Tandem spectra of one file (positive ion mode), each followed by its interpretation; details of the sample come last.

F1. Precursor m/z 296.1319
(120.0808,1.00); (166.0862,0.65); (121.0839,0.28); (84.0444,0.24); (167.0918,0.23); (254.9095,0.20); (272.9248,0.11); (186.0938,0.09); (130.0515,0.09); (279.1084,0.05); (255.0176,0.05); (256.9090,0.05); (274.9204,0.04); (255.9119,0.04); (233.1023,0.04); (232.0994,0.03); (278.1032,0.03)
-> By mass alone: 120.0808 C8H10N+, 84.0444 C4H6NO+. Commonly read as 120.0808 (phenylalanine immonium), 84.0444 (glutamate or glutamine fragment), though other structures fit. Ranked ion formulas (unconfirmed): C11H22NO8+ (49% of fragment height). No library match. RT = 1.2 min

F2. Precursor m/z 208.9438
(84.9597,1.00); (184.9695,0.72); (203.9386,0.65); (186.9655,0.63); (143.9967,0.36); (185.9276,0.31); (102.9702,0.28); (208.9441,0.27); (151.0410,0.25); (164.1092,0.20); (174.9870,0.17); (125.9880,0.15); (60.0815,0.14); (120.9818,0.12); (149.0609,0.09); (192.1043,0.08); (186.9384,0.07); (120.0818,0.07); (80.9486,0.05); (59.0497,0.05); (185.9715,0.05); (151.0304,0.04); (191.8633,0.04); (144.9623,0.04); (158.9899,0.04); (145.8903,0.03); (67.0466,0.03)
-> Reads as inorganic or metal-containing ion. RT = 1.3 min

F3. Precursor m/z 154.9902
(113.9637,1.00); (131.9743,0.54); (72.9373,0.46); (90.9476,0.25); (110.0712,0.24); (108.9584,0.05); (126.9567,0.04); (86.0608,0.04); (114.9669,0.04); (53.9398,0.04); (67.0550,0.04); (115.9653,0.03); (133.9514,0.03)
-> Reads as inorganic or metal-containing ion. RT = 1.1 min

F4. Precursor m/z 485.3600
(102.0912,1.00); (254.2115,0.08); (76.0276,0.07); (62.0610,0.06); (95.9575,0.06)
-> Ion formula probably C26H49N2O6+. This scan alone may not settle the call. RT = 1.1 min.
Chance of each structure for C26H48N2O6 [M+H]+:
- 0.16 CC1(C)CC(OC(=O)CCC(=O)OC2CC(C)(C)N(CCO)C(C)(C)C2)CC(C)(C)N1CCO
- 0.06 CC1(C)CC(C(CC(=O)O)(C(=O)O)C2CC(C)(C)N(CCO)C(C)(C)C2)CC(C)(C)N1CCO
- 0.05 CCON1C(C)(C)CC(OC(=O)CCC(=O)OC2CC(C)(C)N(OCC)C(C)(C)C2)CC1(C)C
- 0.04 CC(O)N1C(C)(C)CC(OC(=O)CCC(=O)OC2CC(C)(C)N(C(C)O)C(C)(C)C2)CC1(C)C
- 0.69 not listed
Assigned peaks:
- 254.2115 = C15H28NO2+
- 102.0912 = C5H12NO+
- 62.0610 = C2H8NO+

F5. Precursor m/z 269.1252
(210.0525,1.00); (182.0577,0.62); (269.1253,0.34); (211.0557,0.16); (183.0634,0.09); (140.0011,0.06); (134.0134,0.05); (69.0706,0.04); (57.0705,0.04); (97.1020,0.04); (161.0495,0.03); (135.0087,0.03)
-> Likely Hypaphorine, C[N+](C)(C)C(Cc1c[nH]c2ccccc12)C(=O)O (C14H18N2O2, [M+Na]+). RT = 1.2 min.
Chance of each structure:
- 0.80 Hypaphorine, C[N+](C)(C)C(Cc1c[nH]c2ccccc12)C(=O)O as [M+Na]+
- 0.07 3-(1H-indol-3-yl)-2-(propylamino)propanoic acid, CCCNC(Cc1c[nH]c2ccccc12)C(=O)O as [M+Na]+
- 0.13 not listed
Assigned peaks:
- 269.1253 = C14H18N2NaO2+ (precursor)
- 210.0525 = C11H9NNaO2+ loss of C3H9N
- 182.0577 = C10H9NNaO+ loss of C4H9NO
- 69.0706 = C5H9+
- 57.0705 = C4H9+

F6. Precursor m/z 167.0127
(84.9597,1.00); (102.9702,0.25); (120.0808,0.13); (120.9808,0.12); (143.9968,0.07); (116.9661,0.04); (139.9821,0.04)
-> Reads as calcium adduct ion (CaC5H7N2O2+). RT = 1.1 min

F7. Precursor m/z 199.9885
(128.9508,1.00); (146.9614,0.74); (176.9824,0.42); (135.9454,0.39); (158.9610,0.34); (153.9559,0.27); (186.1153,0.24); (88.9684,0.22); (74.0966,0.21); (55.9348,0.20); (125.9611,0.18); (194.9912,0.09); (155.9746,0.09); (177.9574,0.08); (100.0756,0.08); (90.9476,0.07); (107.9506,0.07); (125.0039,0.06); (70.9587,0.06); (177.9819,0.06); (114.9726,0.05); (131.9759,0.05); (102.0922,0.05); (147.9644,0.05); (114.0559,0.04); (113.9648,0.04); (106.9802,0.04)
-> Reads as inorganic or metal-containing ion. RT = 1.2 min

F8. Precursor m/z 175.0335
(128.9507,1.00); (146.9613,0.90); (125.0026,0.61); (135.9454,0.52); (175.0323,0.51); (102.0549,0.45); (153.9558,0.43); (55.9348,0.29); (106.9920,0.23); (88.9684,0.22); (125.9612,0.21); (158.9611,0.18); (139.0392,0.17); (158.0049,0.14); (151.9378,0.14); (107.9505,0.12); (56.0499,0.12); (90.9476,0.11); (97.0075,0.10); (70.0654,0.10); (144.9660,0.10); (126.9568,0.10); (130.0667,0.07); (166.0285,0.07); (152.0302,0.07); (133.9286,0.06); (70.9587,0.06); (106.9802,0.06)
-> No confident formula. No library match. RT = 1.2 min

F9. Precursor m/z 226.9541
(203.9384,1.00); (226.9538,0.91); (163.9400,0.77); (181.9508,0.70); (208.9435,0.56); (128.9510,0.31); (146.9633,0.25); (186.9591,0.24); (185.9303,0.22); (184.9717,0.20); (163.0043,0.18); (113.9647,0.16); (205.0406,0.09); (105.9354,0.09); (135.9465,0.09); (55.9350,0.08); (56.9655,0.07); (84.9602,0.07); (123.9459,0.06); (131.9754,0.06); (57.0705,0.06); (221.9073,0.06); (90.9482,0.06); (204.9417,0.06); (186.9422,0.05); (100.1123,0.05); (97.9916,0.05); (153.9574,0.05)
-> Reads as inorganic or metal-containing ion. RT = 1.2 min

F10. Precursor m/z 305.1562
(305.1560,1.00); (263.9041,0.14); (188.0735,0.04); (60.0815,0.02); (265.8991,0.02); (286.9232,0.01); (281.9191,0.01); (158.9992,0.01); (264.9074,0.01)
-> Composition C12H26NaO7+; not identified further. This ion alone may not settle the call. RT = 1.1 min

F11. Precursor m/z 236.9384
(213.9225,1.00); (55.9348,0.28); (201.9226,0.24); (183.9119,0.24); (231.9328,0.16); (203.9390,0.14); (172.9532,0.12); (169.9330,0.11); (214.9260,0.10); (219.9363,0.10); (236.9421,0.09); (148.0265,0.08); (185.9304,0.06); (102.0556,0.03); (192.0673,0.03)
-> Reads as inorganic or metal-containing ion. RT = 1.0 min

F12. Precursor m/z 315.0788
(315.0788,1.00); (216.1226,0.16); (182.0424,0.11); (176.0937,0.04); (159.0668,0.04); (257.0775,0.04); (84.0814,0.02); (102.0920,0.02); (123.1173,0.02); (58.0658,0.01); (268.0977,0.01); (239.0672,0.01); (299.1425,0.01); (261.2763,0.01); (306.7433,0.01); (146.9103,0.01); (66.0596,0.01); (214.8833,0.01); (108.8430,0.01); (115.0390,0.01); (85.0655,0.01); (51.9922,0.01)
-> Composition C10H16N2NaO8+; not identified further. Likely class: Carboxylic acids and derivatives. RT = 1.0 min.
Assigned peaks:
- 315.0788 = C10H16N2NaO8+ (precursor)
- 257.0775 = C10H13N2O6+ loss of H3NaO2
- 239.0672 = C10H11N2O5+ loss of H5NaO3
- 182.0424 = C6H9NNaO4+ loss of C4H7NO4
- 159.0668 = C10H9NO+•
- 115.0390 = C5H7O3+
- 102.0920 = C5H12NO+
- 85.0655 = C5H9O+
- 84.0814 = C5H10N+
- 58.0658 = C3H8N+

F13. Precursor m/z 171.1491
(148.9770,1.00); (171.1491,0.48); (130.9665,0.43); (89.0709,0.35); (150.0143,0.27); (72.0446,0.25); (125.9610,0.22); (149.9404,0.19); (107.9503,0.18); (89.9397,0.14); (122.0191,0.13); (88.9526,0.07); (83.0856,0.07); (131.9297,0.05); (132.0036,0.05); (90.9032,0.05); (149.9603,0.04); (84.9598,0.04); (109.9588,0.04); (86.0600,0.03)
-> Ion formula probably C9H19N2O+. This scan alone may not settle the call. Some main peaks are unassigned, so the spectrum may be mixed. RT = 1.2 min

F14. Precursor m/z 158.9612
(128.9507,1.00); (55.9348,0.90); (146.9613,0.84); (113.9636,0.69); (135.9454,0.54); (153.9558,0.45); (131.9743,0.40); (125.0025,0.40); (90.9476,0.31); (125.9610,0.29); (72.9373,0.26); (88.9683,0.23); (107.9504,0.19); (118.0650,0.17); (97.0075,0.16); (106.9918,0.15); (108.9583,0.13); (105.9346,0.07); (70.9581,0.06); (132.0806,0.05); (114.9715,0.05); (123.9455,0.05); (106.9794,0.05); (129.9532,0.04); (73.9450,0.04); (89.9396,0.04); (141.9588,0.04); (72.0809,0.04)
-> Reads as inorganic or metal-containing ion. RT = 1.2 min

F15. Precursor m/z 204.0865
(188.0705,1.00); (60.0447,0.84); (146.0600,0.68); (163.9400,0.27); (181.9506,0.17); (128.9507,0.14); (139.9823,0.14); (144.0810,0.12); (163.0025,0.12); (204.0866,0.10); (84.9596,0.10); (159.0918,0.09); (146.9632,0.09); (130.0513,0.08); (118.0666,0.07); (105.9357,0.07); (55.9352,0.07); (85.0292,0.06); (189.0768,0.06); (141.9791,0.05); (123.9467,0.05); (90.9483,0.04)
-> Ion formula probably C8H14NO5+. The call may need more than this one scan. Some main peaks are unassigned, so the spectrum may be mixed. RT = 1.1 min

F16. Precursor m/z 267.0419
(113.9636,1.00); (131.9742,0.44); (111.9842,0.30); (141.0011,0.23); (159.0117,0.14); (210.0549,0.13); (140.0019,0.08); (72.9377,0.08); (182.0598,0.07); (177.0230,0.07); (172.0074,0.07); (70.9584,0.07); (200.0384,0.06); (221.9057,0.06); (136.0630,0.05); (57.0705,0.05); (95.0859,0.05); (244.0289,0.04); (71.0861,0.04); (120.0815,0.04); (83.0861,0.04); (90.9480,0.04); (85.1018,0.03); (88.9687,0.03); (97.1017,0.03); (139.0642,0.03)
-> Reads as iron adduct ion (FeC10H15N2O3+). RT = 1.0 min

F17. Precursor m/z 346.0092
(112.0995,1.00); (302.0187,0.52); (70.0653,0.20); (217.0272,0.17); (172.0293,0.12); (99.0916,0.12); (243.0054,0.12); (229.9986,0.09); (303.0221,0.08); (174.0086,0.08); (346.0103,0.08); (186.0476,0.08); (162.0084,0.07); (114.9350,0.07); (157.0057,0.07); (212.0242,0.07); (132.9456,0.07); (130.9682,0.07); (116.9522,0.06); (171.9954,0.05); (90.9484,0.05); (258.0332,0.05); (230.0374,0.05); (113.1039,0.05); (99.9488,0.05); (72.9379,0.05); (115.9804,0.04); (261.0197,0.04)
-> Losses from the precursor: CO2 to 302.0187. By mass alone: 99.0916 C5H11N2+, 70.0653 C4H8N+. Commonly read as 70.0653 (proline immonium), though other structures fit. No confident formula. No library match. RT = 1.1 min

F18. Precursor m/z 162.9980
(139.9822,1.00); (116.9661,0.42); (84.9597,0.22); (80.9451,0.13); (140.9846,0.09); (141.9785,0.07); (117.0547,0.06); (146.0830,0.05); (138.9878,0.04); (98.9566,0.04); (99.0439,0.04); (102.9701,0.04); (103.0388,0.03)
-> Reads as inorganic or metal-containing ion. This scan alone may not settle the call. RT = 1.2 min

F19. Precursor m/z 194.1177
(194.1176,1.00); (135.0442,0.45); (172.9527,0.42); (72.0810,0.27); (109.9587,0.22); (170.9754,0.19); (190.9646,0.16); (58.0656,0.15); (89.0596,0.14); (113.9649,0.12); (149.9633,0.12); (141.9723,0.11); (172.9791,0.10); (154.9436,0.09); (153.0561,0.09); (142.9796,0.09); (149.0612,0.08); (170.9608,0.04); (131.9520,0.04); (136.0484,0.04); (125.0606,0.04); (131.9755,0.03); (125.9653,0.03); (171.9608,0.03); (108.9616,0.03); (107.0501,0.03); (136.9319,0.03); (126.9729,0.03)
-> Ion formula probably C11H16NO2+. RT = 1.1 min

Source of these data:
Sample origin: Homo sapiens
Instrument: Q Exactive
Preparation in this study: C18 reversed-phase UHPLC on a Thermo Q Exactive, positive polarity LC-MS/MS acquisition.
Method: C18 RP-UHPLC, positive mode, Q Exactive
Material: blood plasma
Study: ONR HumanStudy
